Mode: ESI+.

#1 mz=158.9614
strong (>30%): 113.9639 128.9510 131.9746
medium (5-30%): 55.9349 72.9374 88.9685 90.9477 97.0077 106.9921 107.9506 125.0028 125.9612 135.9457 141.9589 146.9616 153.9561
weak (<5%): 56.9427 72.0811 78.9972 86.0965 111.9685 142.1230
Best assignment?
Reads as inorganic or metal-containing ion. Estimated probability 0.80. RT 74 s.

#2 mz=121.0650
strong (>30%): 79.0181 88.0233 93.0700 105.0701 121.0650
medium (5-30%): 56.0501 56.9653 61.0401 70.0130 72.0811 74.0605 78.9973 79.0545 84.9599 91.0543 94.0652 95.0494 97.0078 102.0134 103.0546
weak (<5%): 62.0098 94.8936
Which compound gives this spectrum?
Ion formula C8H9O+; adduct and structure open. RT 77 s.

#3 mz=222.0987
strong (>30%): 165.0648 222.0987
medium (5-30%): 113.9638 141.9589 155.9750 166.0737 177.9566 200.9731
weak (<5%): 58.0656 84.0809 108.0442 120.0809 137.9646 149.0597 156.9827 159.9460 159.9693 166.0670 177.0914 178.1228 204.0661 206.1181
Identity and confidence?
Tentatively Isosepiapterin, CCC(=O)C1=Nc2c([nH]c(N)nc2=O)NC1 or a related isomer (C9H11N5O2, [M+H]+). Estimated probability 0.59. RT 88 s.
Candidates, with the chance of each: Isosepiapterin, CCC(=O)C1=Nc2c([nH]c(N)nc2=O)NC1 as [M+H]+ (0.38); Dihydrobiopterin, CC(O)C(O)C1=Nc2c([nH]c(N)nc2=O)NC1 as [M+H-H2O]+ (0.05); not listed (0.57)
Fragment ions: 165.0648 = C6H7N5O+•; 166.0737 = C8H10N2O2+•; 222.0987 = C9H12N5O2+ (precursor)

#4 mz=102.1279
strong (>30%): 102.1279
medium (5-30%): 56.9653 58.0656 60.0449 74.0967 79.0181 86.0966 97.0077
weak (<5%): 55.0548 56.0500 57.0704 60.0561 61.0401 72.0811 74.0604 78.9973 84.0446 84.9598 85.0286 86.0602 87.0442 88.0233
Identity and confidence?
Tentatively Triethylamine, CCN(CC)CC (C6H15N, [M+H]+). RT 99 s.

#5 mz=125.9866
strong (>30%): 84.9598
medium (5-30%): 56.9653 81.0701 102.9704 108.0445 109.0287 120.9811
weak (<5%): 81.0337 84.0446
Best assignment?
Reads as calcium adduct ion (CaC3H4NO2+). Estimated probability 0.65. RT 90 s.

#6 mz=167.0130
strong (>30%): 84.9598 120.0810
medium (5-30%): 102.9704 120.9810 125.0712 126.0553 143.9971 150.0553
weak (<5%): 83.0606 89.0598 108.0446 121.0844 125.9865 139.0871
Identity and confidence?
Reads as calcium adduct ion (CaC5H7N2O2+). Estimated probability 0.86. RT 74 s.

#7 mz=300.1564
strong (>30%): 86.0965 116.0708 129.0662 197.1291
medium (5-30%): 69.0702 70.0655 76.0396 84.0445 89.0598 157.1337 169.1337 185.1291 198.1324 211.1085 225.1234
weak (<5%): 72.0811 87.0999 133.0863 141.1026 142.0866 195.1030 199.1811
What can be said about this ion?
Ion C13H22N3O5+, likely [M+H]+ of C13H21N3O5; structure open. Estimated probability 0.78. RT 100 s.
Fragment ions: 69.0702 = C5H9+; 70.0655 = C4H8N+; 72.0811 = C4H10N+; 76.0396 = C2H6NO2+; 84.0445 = C4H6NO+; 86.0965 = C5H12N+; 89.0598 = C4H9O2+; 116.0708 = C5H10NO2+ (C8H12N2O3 lost); 129.0662 = C5H9N2O2+ (C8H13NO3 lost); 157.1337 = C8H17N2O+ (C5H5NO4 lost); 169.1337 = C9H17N2O+ (C4H5NO4 lost); 185.1291 = C9H17N2O2+ (C4H5NO3 lost); 197.1291 = C10H17N2O2+ (C3H5NO3 lost); 211.1085 = C10H15N2O3+ (C3H7NO2 lost); 225.1234 = C11H17N2O3+ (C2H5NO2 lost)

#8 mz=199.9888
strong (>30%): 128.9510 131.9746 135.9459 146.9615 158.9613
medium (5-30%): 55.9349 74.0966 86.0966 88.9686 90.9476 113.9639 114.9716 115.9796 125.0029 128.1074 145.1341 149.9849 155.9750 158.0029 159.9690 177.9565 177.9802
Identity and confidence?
Reads as inorganic or metal-containing ion. Estimated probability 0.80. RT 95 s.

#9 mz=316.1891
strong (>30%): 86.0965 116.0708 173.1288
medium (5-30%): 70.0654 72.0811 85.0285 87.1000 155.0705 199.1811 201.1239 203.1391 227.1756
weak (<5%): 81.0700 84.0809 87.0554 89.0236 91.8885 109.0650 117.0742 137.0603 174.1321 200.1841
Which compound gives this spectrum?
Fragments with one fitting formula: 155.0705 C8H11O3+, 116.0708 C5H10NO2+, 86.0965 C5H12N+, 85.0285 C4H5O2+, 72.0811 C4H10N+, 70.0654 C4H8N+. Commonly read as 86.0965 (leucine or isoleucine immonium), though other structures fit. Formula: undetermined. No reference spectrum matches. RT 92 s.

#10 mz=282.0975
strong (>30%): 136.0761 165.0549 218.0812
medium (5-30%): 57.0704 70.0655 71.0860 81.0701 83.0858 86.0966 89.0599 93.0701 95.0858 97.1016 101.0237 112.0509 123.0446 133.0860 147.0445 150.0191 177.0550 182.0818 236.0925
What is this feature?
Likely O=C(O)CCC(=O)NC(Cc1ccc(O)cc1)C(=O)O (C13H15NO6, [M+H]+). Estimated probability 0.78. RT 93 s.
Candidates for C13H15NO6 [M+H]+, with the chance of each: O=C(O)CCC(=O)NC(Cc1ccc(O)cc1)C(=O)O (0.78); not listed (0.22)
Fragment ions: 57.0704 = C4H9+; 70.0655 = C4H8N+; 71.0860 = C5H11+; 81.0701 = C6H9+; 83.0858 = C6H11+ (C7H5NO6 lost); 86.0966 = C5H12N+ (C8H4O6 lost); 89.0599 = C4H9O2+ (C9H7NO4 lost); 93.0701 = C7H9+ (C6H7NO6 lost); 95.0858 = C7H11+ (C6H5NO6 lost); 97.1016 = C7H13+ (C6H3NO6 lost); 101.0237 = C4H5O3+ from *C(=O)CCC(=O)O; 123.0446 = C7H7O2+ (C6H9NO4 lost); 136.0761 = C8H10NO+ tyrosine immonium; 147.0445 = C9H7O2+ (C4H9NO4 lost); 150.0191 = C7H4NO3+ (C6H12O3 lost); 165.0549 = C9H9O3+ from *C(Cc1ccc(O)cc1)C(=O)O; 177.0550 = C10H9O3+ (C3H7NO3 lost); 182.0818 = C9H12NO3+ from *NC(Cc1ccc(O)cc1)C(=O)O; 218.0812 = C12H12NO3+ (CH2O2 + H2O lost); 236.0925 = C12H14NO4+ (CH2O2 lost)

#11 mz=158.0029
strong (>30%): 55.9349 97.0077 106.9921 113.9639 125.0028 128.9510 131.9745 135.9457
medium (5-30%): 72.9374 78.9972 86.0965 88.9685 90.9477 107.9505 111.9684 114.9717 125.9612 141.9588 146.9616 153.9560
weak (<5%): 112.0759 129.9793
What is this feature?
Reads as inorganic or metal-containing ion. Estimated probability 0.80. RT 82 s.

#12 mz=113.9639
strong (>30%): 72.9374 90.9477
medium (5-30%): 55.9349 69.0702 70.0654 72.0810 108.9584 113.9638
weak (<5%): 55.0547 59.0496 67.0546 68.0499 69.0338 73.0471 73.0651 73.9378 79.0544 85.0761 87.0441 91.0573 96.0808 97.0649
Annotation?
Reads as iron adduct ion (FeC2H4NO+). Estimated probability 0.97. RT 82 s.

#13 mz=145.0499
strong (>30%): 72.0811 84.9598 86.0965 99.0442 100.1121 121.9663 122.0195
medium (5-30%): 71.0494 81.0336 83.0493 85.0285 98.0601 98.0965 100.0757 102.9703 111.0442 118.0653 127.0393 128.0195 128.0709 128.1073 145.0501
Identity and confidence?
Losses from the precursor: H2O to 127.0393, CH2O2 to 99.0442, C2H4O2 to 85.0285, CH2O2 + H2O to 81.0336. Fragments with one fitting formula: 127.0393 C6H7O3+, 111.0442 C6H7O2+, 99.0442 C5H7O2+, 85.0285 C4H5O2+, 83.0493 C5H7O+, 81.0336 C5H5O+, 71.0494 C4H7O+. Formula: undetermined. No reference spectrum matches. RT 93 s.

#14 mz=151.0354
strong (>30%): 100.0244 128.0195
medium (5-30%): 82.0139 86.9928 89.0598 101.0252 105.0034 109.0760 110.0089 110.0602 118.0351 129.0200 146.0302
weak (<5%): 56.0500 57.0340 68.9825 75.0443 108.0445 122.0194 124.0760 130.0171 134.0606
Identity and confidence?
Reads as magnesium adduct ion (MgC5H7N2O2+). Estimated probability 0.79. RT 87 s.

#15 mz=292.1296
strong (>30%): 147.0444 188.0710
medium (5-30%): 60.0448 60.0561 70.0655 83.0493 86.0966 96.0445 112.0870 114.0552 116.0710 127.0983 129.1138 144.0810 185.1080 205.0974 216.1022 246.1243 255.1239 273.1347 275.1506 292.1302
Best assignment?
[M+H]+ of C14H17N3O4; probably NC(CO)C(=O)NC(Cc1c[nH]c2ccccc12)C(=O)O or a near isomer. Estimated probability 0.71. RT 103 s.
Candidates for C14H17N3O4 [M+H]+, with the chance of each: NC(CO)C(=O)NC(Cc1c[nH]c2ccccc12)C(=O)O (0.71); not listed (0.29)
Fragment ions: 60.0448 = C2H6NO+; 70.0655 = C4H8N+; 83.0493 = C5H7O+; 86.0966 = C5H12N+; 96.0445 = C5H6NO+ (C9H12N2O3 lost); 112.0870 = C5H10N3+ (C9H8O4 lost); 114.0552 = C5H8NO2+ (C9H10N2O2 lost); 116.0710 = C5H10NO2+ (C9H8N2O2 lost); 144.0810 = C10H10N+ (C4H8N2O4 lost); 147.0444 = C9H7O2+ (C5H11N3O2 lost); 185.1080 = C12H13N2+ (C2H5NO4 lost); 188.0710 = C11H10NO2+ (C3H8N2O2 lost); 205.0974 = C11H13N2O2+ (C3H5NO2 lost); 216.1022 = C13H14NO2+ (CH4N2O2 lost); 246.1243 = C13H16N3O2+ (CH2O2 lost); 292.1302 = C14H18N3O4+ (precursor)

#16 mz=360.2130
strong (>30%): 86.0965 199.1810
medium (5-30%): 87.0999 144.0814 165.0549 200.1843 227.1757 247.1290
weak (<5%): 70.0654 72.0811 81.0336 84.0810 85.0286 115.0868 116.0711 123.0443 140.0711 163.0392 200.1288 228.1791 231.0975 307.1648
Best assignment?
Ion C16H30N3O6+, likely [M+H]+ of C16H29N3O6; structure open. Estimated probability 0.95. RT 77 s.
Candidates for C16H29N3O6 [M+H]+, with the chance of each: Ile-Ile-Asp, CCC(C)C(N)C(=O)NC(C(=O)NC(CC(=O)O)C(=O)O)C(C)CC (0.11); Ile-Leu-Asp, CCC(C)C(N)C(=O)NC(CC(C)C)C(=O)NC(CC(=O)O)C(=O)O (0.09); Leu-Ile-Asp, CCC(C)C(NC(=O)C(N)CC(C)C)C(=O)NC(CC(=O)O)C(=O)O (0.08); Leu-Leu-Asp, CC(C)CC(N)C(=O)NC(CC(C)C)C(=O)NC(CC(=O)O)C(=O)O (0.06); not listed (0.66)
Fragment ions: 72.0811 = C4H10N+; 85.0286 = C4H5O2+; 86.0965 = C5H12N+; 144.0814 = C10H10N+; 165.0549 = C9H9O3+ (C7H21N3O3 lost); 199.1810 = C11H23N2O+ (C5H7NO5 lost); 200.1288 = C10H18NO3+ (C6H12N2O3 lost); 227.1757 = C12H23N2O2+ (C4H7NO4 lost); 247.1290 = C10H19N2O5+ (C6H11NO lost)

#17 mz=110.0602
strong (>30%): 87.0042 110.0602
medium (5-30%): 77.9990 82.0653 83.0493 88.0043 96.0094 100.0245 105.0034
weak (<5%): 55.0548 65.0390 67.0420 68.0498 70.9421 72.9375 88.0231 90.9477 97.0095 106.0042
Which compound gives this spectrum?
Tentative composition C6H8NO+. A better scan would help confirm this. Some main peaks are unassigned, so the spectrum may be mixed. RT 94 s.

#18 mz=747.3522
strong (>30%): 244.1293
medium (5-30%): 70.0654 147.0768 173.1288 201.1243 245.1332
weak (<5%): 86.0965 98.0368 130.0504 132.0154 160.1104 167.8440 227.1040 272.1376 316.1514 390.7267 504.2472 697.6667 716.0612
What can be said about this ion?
Fragments with one fitting formula: 173.1288 C8H17N2O2+, 147.0768 C5H11N2O3+, 70.0654 C4H8N+. Commonly read as 70.0654 (proline immonium), though other structures fit. Formula: undetermined. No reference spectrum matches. RT 73 s.

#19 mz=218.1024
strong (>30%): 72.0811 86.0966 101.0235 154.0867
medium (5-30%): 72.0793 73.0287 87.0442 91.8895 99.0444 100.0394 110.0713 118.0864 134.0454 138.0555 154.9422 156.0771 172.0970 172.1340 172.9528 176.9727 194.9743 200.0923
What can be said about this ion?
Tentatively 2-(3-carboxypropanoylamino)-3-methylbutanoic acid, CC(C)C(NC(=O)CCC(=O)O)C(=O)O (C9H15NO5, [M+H]+). Estimated probability 0.55. RT 79 s.
Candidates for C9H15NO5 [M+H]+, with the chance of each: 2-(3-carboxypropanoylamino)-3-methylbutanoic acid, CC(C)C(NC(=O)CCC(=O)O)C(=O)O (0.55); N-(3-carboxypropanoyl)-norvaline, CCCC(NC(=O)CCC(=O)O)C(=O)O (0.04); not listed (0.41)
Fragment ions: 72.0811 = C4H10N+ (C5H6O5 lost); 73.0287 = C3H5O2+ (C6H11NO3 lost); 86.0966 = C5H12N+ (C4H4O5 lost); 87.0442 = C4H7O2+ (C5H9NO3 lost); 99.0444 = C5H7O2+ (C4H9NO3 lost); 100.0394 = C4H6NO2+ (C5H10O3 lost); 101.0235 = C4H5O3+ (C5H11NO2 lost); 118.0864 = C5H12NO2+ (C4H4O3 lost); 134.0454 = C4H8NO4+ (C5H8O lost); 138.0555 = C7H8NO2+ (C2H8O3 lost); 154.0867 = C8H12NO2+ (CH2O2 + H2O lost); 172.0970 = C8H14NO3+ (CH2O2 lost); 200.0923 = C9H14NO4+ (H2O lost)

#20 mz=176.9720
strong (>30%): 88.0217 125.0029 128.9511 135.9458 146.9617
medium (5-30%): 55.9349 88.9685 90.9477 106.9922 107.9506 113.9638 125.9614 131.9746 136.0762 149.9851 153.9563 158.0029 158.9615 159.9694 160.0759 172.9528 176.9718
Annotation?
Reads as inorganic or metal-containing ion. Estimated probability 0.80. RT 86 s.

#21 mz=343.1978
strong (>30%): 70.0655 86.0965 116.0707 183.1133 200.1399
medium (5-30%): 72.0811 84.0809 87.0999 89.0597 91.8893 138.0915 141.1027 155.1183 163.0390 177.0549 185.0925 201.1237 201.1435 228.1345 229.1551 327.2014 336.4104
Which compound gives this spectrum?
Tentatively Asn-Leu-Pro, CC(C)CC(NC(=O)C(N)CC(N)=O)C(=O)N1CCCC1C(=O)O or a related isomer (C15H26N4O5, [M+H]+). Likely class: Carboxylic acids and derivatives. Estimated probability 0.52. RT 94 s.
Candidates for C15H26N4O5 [M+H]+, with the chance of each: Asn-Ile-Pro, CCC(C)C(NC(=O)C(N)CC(N)=O)C(=O)N1CCCC1C(=O)O (0.27); Asn-Leu-Pro, CC(C)CC(NC(=O)C(N)CC(N)=O)C(=O)N1CCCC1C(=O)O (0.09); not listed (0.64)
Fragment ions: 70.0655 = C4H8N+; 72.0811 = C4H10N+; 84.0809 = C5H10N+; 86.0965 = C5H12N+; 89.0597 = C4H9O2+; 116.0707 = C5H10NO2+; 138.0915 = C8H12NO+; 141.1027 = C7H13N2O+; 155.1183 = C8H15N2O+ (C7H12N2O4 lost); 163.0390 = C9H7O3+ (C6H20N4O2 lost); 177.0549 = C10H9O3+ (C5H18N4O2 lost); 183.1133 = C9H15N2O2+ (C6H12N2O3 lost); 185.0925 = C8H13N2O3+ (C7H14N2O2 lost); 200.1399 = C9H18N3O2+ (C6H9NO3 lost); 201.1237 = C9H17N2O3+ (C6H10N2O2 lost); 228.1345 = C10H18N3O3+ (C5H9NO2 lost); 229.1551 = C11H21N2O3+ (C4H6N2O2 lost)

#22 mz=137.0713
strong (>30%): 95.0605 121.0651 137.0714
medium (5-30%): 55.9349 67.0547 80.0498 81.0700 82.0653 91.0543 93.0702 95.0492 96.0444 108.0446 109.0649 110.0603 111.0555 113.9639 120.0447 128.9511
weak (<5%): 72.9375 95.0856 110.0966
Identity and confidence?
Ion formula C7H9N2O+; adduct and structure open. RT 98 s.

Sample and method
Organism: Homo sapiens
MS platform: Q Exactive
Preparation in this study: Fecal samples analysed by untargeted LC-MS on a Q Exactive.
Clinical group: inflammatory bowel disease
Material: feces
Data set: IBD Stool Samples Metabolomics
